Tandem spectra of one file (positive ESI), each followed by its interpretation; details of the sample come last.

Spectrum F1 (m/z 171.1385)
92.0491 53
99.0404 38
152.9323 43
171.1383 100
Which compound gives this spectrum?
C10H19O2+; most likely C10H18O2 as [M+H]+. No structure assigned. RT = 7.6 min

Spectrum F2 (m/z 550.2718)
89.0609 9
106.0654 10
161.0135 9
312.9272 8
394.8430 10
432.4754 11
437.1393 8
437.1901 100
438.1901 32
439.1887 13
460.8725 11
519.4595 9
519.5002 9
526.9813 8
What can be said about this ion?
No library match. No formula scored well. RT = 5.4 min

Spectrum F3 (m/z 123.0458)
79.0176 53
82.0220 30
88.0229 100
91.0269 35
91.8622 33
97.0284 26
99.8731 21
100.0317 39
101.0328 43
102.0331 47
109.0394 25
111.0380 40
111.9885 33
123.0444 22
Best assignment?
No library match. No formula scored well. RT = 3.1 min

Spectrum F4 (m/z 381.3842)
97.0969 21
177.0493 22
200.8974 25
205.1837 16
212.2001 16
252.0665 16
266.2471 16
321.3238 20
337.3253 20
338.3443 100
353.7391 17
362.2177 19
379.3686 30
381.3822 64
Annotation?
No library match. Formula candidates: C24H49N2O+ (score 0.23, explains 36%). RT = 8.1 min

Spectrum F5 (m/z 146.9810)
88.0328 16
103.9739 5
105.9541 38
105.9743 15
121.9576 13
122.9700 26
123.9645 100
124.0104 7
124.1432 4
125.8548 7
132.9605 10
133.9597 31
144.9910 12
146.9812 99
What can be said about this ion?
Reads as inorganic or metal-containing ion. Confidence 0.80. RT = 9.3 min

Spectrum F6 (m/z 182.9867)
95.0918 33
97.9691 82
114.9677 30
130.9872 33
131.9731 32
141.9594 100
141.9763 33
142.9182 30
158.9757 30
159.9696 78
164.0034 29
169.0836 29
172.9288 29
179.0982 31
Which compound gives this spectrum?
Reads as inorganic or metal-containing ion. This scan alone may not settle the call. Confidence 0.76. RT = 2.8 min

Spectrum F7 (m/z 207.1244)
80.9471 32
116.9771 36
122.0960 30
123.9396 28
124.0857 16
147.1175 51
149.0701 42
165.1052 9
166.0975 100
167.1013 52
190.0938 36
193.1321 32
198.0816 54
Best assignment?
Ion formula probably C10H15N4O+. Another ion of the same compound would help confirm this. RT = 9.1 min

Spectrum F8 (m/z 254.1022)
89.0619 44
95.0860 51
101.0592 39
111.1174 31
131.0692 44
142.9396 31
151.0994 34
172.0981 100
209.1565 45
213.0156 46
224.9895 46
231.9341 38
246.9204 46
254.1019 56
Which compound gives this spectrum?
Ion formula probably C12H16NO5+. This spectrum alone may not be enough to confirm it. Some main peaks are unassigned, so the spectrum may be mixed. RT = 1.3 min

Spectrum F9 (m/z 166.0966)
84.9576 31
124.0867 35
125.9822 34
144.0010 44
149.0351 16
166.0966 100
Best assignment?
Ion formula probably C8H12N3O+. This scan alone may not settle the call. RT = 5.5 min

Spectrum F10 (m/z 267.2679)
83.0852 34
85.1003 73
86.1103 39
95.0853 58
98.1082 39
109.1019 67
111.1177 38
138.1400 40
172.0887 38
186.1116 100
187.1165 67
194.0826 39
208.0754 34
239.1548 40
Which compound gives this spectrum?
Ion formula probably C18H35O+. Some main peaks are unassigned, so the spectrum may be mixed. RT = 8.4 min

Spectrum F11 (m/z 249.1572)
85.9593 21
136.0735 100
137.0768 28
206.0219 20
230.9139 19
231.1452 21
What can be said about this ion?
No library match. Formula candidates: C9H21N4O4+ (score 0.15, explains 42%). Mass differences fit H2O to 231.1452. RT = 4.7 min

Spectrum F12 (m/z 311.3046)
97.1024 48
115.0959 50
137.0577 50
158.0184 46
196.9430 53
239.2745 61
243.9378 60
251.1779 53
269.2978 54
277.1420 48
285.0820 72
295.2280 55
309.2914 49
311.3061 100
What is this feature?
Ion formula probably C19H39N2O+. This scan alone may not settle the call. Some main peaks are unassigned, so the spectrum may be mixed. RT = 5.8 min

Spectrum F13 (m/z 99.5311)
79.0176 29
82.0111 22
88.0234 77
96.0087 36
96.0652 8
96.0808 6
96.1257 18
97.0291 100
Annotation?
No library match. No formula scored well. RT = 4.8 min

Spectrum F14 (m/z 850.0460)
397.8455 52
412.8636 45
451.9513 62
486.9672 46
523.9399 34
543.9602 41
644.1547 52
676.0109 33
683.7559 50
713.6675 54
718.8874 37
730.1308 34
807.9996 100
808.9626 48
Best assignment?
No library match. No formula scored well. Mass differences fit C3H6 to 807.9996. RT = 4.2 min

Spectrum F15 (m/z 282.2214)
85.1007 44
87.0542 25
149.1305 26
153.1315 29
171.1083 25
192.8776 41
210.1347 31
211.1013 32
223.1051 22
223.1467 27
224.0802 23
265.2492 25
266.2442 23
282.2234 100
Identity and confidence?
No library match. No formula scored well. Mass differences fit C3H9N to 223.1467. RT = 8.3 min

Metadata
MS platform: maXis
Study design: Skin swabs from Hadza people and from chimpanzees, plus environmental items such as repellents, were profiled by untargeted LC-MS/MS. The design compares skin of different body sites and species against control blanks.
Sample: method: C18 reversed-phase, positive mode, maXis; run type: blank
Data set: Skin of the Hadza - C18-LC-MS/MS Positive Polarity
Tags: food, honey, plants, environment
Repository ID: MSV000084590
